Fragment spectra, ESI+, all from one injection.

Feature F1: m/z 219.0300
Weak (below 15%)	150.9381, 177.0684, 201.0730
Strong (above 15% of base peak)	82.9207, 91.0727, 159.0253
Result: Likely inorganic or metal-containing ion. A better scan would help confirm this. Confidence 0.78. It comes off at 108 s.

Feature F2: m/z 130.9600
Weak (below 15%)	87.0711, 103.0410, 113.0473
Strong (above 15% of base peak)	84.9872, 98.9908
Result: Likely inorganic or metal-containing ion. A better scan would help confirm this. Confidence 0.78. It comes off at 88 s.

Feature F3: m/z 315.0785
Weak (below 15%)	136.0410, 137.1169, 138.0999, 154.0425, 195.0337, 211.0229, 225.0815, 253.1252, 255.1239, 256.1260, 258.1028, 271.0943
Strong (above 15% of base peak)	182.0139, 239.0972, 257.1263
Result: Ion formula probably C10H16N2NaO8+. A better scan would help confirm this. Much of the strong signal is not assigned to this ion. It comes off at 121 s.

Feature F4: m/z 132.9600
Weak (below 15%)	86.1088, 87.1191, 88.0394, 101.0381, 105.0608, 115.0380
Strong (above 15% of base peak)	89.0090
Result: Likely inorganic or metal-containing ion. A better scan would help confirm this. Confidence 0.78. It comes off at 36 s.

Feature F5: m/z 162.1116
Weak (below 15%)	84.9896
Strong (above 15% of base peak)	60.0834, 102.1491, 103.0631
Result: Ion formula probably C7H16NO3+. A better scan would help confirm this. Much of the strong signal is not assigned to this ion. It comes off at 112 s.

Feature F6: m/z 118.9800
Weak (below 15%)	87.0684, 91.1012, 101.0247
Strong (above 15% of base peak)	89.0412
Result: Likely inorganic or metal-containing ion. A better scan would help confirm this. Confidence 0.78. It comes off at 8 s.

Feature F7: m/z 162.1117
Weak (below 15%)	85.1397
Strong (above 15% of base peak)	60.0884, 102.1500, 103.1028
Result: The ion is C7H16NO3+. A better scan would help confirm this. Much of the strong signal is not assigned to this ion. It comes off at 113 s.

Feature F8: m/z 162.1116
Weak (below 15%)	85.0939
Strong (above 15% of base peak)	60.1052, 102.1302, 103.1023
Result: Ion formula probably C7H16NO3+. A better scan would help confirm this. Much of the strong signal is not assigned to this ion. It comes off at 115 s.

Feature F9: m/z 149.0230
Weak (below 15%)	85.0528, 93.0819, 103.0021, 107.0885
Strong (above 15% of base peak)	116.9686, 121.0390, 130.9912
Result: Ion formula probably C8H5O3+. A better scan would help confirm this. Much of the strong signal is not assigned to this ion. It comes off at 87 s.

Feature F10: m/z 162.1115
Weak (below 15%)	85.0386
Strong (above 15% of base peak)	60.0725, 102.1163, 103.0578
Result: Ion formula probably C7H16NO3+. A better scan would help confirm this. Much of the strong signal is not assigned to this ion. It comes off at 118 s.

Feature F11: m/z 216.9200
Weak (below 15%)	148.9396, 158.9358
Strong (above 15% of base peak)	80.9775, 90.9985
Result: Likely inorganic or metal-containing ion. A better scan would help confirm this. Confidence 0.78. It comes off at 105 s.

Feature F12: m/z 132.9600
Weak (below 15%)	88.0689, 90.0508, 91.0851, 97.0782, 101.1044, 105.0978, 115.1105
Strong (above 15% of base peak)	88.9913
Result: Likely inorganic or metal-containing ion. A better scan would help confirm this. Confidence 0.78. It comes off at 77 s.

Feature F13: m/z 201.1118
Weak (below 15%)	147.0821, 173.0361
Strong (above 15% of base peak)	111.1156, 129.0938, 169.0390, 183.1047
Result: Ion formula probably C10H17O4+. A better scan would help confirm this. It comes off at 40 s.

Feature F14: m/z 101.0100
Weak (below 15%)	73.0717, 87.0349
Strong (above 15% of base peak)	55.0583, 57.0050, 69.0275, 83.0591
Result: Likely inorganic or metal-containing ion. A better scan would help confirm this. Confidence 0.78. It comes off at 88 s.

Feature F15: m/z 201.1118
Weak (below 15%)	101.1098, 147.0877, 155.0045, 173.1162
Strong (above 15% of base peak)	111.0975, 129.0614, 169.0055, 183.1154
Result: Ion formula probably C10H17O4+. A better scan would help confirm this. Much of the strong signal is not assigned to this ion. It comes off at 63 s.

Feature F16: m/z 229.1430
Weak (below 15%)	111.1284, 141.1151, 193.1626
Strong (above 15% of base peak)	129.0856, 147.0947, 211.1328 [C12H19O3+ (loss of H2O)]
Result: Ion formula probably C12H21O4+. A better scan would help confirm this. Confidence 0.70. It comes off at 63 s.

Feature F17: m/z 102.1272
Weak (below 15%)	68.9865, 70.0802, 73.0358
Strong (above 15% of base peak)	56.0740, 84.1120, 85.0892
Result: Ion formula probably C6H16N+. A better scan would help confirm this. Much of the strong signal is not assigned to this ion. It comes off at 125 s.

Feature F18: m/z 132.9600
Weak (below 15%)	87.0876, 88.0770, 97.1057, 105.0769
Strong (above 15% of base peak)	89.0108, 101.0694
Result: Likely inorganic or metal-containing ion. A better scan would help confirm this. Confidence 0.78. It comes off at 8 s.

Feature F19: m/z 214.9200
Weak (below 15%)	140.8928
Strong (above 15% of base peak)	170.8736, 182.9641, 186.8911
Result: Likely inorganic or metal-containing ion. A better scan would help confirm this. Confidence 0.78. It comes off at 94 s.

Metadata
Organism or sample type: Homo sapiens
MS platform: LTQ Orbitrap Velos (Thermo Scientific)
Run details: material: maternal plasma
Data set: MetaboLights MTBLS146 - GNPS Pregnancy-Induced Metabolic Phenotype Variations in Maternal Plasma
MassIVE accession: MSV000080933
